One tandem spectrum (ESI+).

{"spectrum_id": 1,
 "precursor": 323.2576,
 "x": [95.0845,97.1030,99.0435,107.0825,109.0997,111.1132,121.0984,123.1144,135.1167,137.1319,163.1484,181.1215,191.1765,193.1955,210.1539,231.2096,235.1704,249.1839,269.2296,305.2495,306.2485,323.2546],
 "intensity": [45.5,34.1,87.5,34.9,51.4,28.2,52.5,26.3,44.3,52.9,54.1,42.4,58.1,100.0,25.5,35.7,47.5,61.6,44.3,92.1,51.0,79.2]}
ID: The ion is C20H35O3+. RT 5.4 min.

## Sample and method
Organism: Homo sapiens
MS platform: maXis
Sample metadata: method: reverse phase C18, ESI positive, maXis II; material: feces; extract: methanol-water (1:1); clinical group: liver cirrhosis
Dataset: twin study
